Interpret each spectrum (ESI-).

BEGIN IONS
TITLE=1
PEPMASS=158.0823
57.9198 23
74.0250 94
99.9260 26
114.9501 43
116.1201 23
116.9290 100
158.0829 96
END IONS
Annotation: Best ion formula, uncertain: C7H12NO3-. It comes off at 1.5 min. Collision energy 40.

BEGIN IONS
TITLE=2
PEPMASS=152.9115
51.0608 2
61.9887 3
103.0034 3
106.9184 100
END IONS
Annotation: Likely inorganic or metal-containing ion. Estimated probability 0.65. It comes off at 1.5 min. Collision energy 40.

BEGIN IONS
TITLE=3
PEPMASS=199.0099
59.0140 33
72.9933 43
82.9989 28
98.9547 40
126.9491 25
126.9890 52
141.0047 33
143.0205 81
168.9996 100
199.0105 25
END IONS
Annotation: Losses from the precursor: CH2O to 168.9996. No confident formula. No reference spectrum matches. It comes off at 1.6 min. Collision energy 40.

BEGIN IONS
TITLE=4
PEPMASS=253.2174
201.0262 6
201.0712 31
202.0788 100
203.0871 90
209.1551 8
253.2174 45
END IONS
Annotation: Ion C16H29O2-, likely [M-H]- of C16H30O2; structure open. Much of the strong signal is not assigned to this ion. It comes off at 1.6 min. Collision energy 40.

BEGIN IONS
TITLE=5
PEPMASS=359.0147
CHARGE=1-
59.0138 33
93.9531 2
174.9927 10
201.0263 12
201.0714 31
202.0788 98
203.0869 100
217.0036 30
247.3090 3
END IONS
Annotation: Fragments with one fitting formula: 59.0138 C2H3O2-. Candidate ion formulas, none certain: C18H12ClO4S- 0.16. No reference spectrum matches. It comes off at 1.6 min. Collision energy 40.

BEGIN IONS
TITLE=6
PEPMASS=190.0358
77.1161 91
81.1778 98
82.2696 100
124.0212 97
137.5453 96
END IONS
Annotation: Best ion formula, uncertain: C6H8NO6-. This scan alone may not settle the call. Much of the strong signal is not assigned to this ion. It comes off at 1.6 min. Collision energy 40.

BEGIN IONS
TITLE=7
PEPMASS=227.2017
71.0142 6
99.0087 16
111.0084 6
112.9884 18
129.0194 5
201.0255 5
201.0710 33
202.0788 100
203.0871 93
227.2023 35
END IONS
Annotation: The ion is C14H27O2-. Much of the strong signal is not assigned to this ion. The spectrum may be mixed. It comes off at 1.6 min. Collision energy 40.

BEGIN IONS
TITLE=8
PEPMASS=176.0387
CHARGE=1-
68.0256 35
84.0459 50 C4H6NO- (loss of C2H4O2S)
98.0250 100 C4H4NO2- (loss of C2H6OS)
128.0360 74 C5H6NO3- (loss of CH4S)
176.0391 76 C6H10NO3S- (precursor)
END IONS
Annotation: [M-H]- of C6H11NO3S, probably N-formyl-l-methionine, CSCCC(NC=O)C(=O)O. Likely class: Carboxylic acids and derivatives. Estimated probability 0.74. It comes off at 1.7 min. Collision energy 40.
Candidates for C6H11NO3S [M-H]-, with the chance of each: N-formyl-l-methionine, CSCCC(NC=O)C(=O)O: 0.74; something else: 0.26

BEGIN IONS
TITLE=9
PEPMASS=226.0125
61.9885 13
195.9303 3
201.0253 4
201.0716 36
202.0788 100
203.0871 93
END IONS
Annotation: Best ion formula, uncertain: C6H9ClNO6-. Another ion of the same compound would help confirm this. Much of the strong signal is not assigned to this ion. It comes off at 1.7 min. Collision energy 40.

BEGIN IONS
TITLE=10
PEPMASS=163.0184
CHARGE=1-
79.9573 8
80.9652 38 HO3S- (loss of C4H6N2)
136.0074 100 C3H6NO3S- (loss of HCN)
163.0181 10 C4H7N2O3S- (precursor)
END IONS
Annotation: Ion C4H7N2O3S-, likely [M-H]- of C4H8N2O3S; structure open. Estimated probability 0.85. It comes off at 1.7 min. Collision energy 40.

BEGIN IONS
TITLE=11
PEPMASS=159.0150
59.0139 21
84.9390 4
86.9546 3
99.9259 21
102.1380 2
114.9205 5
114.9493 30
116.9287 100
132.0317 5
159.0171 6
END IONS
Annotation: Likely inorganic or metal-containing ion. Estimated probability 0.65. The spectrum may be mixed. It comes off at 1.7 min. Collision energy 40.

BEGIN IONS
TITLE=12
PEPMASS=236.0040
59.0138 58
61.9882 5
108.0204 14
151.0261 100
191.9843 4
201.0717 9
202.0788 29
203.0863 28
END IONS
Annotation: No confident formula. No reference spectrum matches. It comes off at 1.8 min. Collision energy 40.

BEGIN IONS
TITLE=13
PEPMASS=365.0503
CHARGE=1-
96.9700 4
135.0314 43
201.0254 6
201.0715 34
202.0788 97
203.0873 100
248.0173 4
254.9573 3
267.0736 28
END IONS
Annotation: Losses from the precursor: H3PO4 to 267.0736. Fragments with one fitting formula: 135.0314 C5H3N4O-. No confident formula. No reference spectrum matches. It comes off at 1.8 min. Collision energy 40.

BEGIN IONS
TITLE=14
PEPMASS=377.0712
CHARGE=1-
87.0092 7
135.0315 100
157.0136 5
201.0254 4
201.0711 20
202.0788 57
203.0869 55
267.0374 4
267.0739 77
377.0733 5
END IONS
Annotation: Fragments with one fitting formula: 135.0315 C5H3N4O-, 87.0092 C3H3O3-. No confident formula. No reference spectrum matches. It comes off at 1.8 min. Collision energy 40.

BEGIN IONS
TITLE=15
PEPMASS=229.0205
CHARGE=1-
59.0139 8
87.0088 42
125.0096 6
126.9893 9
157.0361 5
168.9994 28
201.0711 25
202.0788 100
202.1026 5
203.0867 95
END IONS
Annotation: No confident formula. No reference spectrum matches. The spectrum may be mixed. It comes off at 1.8 min. Collision energy 40.

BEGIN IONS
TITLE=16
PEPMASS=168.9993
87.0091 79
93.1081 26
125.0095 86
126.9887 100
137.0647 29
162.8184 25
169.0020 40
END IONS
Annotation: Losses from the precursor: C2H2O to 126.9887, CO2 to 125.0095. No confident formula. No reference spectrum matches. The spectrum may be mixed. It comes off at 1.9 min. Collision energy 40.

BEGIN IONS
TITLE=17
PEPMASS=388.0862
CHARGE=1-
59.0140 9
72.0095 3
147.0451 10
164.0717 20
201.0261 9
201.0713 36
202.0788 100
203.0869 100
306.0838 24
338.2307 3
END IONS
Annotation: Candidate ion formulas, none certain: C19H18NO6S- 0.76. The first would be C19H19NO6S as [M-H]-. Under C19H18NO6S-: fragment formulas: 164.0717 C9H10NO2-, 147.0451 C9H7O2-, 59.0140 C2H3O2-. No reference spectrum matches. It comes off at 2.0 min. Collision energy 40.

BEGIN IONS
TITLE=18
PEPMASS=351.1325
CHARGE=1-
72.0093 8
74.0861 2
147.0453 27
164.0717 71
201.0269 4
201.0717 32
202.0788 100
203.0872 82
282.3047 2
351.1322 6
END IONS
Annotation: Candidate ion formulas, none certain: C18H18F3N2O2- 0.88. The first would be C18H19F3N2O2 as [M-H]-. Under C18H18F3N2O2-: assigned ions: 164.0717 C9H10NO2-, 147.0453 C9H7O2-, 72.0093 C2H2NO2-. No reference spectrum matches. It comes off at 2.0 min. Collision energy 40.

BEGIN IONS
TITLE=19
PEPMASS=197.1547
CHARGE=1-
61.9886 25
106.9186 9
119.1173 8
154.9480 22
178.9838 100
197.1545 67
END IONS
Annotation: Best ion formula, uncertain: C12H21O2-. Much of the strong signal is not assigned to this ion. The spectrum may be mixed. It comes off at 2.0 min. Collision energy 40.

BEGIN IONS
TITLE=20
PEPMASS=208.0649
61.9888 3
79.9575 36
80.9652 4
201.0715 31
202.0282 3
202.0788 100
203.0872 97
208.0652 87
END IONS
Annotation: The ion is C7H14NO4S-. Much of the strong signal is not assigned to this ion. It comes off at 2.0 min. Collision energy 40.

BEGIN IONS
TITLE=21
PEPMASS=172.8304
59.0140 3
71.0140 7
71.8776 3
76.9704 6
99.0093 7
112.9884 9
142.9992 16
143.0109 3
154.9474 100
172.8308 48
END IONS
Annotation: No confident formula. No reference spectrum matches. The spectrum may be mixed. It comes off at 2.0 min. Collision energy 40.

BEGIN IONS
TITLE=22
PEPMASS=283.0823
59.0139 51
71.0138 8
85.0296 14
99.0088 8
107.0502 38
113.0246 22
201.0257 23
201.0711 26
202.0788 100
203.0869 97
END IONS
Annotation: Ion C13H15O7-, likely [M-H]- of C13H16O7; structure open. The spectrum may be mixed. It comes off at 2.0 min. Collision energy 40.

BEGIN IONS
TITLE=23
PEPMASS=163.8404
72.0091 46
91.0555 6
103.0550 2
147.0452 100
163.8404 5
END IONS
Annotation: No confident formula. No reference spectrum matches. The spectrum may be mixed. It comes off at 2.0 min. Collision energy 40.

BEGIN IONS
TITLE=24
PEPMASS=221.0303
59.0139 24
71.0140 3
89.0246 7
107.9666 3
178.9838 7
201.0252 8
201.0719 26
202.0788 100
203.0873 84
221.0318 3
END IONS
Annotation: Best ion formula, uncertain: C7H9O8-. Another ion of the same compound would help confirm this. Much of the strong signal is not assigned to this ion. The spectrum may be mixed. It comes off at 2.1 min. Collision energy 50.

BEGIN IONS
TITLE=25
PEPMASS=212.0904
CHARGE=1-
59.0139 5 C2H3O2-
130.0874 100 C6H12NO2- (loss of C4H2O2)
201.0708 7
202.0788 25
203.0871 21
END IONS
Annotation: Best ion formula, uncertain: C10H14NO4-. Estimated probability 0.65. It comes off at 2.1 min. Collision energy 40.

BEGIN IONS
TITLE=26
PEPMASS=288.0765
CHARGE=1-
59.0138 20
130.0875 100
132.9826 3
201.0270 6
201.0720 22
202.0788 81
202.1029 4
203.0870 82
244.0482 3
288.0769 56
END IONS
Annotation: Fragments with one fitting formula: 130.0875 C6H12NO2-, 59.0138 C2H3O2-. No confident formula. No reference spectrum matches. It comes off at 2.1 min. Collision energy 40.

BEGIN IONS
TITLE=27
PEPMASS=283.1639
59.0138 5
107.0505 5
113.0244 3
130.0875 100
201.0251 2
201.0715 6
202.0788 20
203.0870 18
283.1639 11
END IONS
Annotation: Fragments with one fitting formula: 130.0875 C6H12NO2-. No confident formula. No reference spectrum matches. It comes off at 2.1 min. Collision energy 40.

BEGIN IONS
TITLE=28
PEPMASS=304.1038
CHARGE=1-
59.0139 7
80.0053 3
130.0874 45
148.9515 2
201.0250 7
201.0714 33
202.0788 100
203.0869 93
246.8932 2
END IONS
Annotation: Fragments with one fitting formula: 130.0874 C6H12NO2-, 59.0139 C2H3O2-. No confident formula. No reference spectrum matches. It comes off at 2.1 min. Collision energy 40.

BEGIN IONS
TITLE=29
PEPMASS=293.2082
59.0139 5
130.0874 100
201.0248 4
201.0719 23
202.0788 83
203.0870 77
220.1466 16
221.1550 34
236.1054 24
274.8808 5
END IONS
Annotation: Fragments with one fitting formula: 130.0874 C6H12NO2-, 59.0139 C2H3O2-. No confident formula. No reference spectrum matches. It comes off at 2.1 min. Collision energy 40.

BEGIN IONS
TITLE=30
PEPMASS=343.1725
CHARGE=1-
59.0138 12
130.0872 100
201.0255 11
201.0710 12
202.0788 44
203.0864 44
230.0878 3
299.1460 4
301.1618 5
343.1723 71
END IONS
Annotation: Fragments with one fitting formula: 130.0872 C6H12NO2-, 59.0138 C2H3O2-. No confident formula. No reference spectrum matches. It comes off at 2.1 min. Collision energy 40.

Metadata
MS platform: Thermo Orbitrap Exploris 120
Run type: pooled QC
This injection: chromatography: HILIC; Premier ZHILIC column (2.1 × 100 mm, 1.7 μm); material: Colon
Dataset: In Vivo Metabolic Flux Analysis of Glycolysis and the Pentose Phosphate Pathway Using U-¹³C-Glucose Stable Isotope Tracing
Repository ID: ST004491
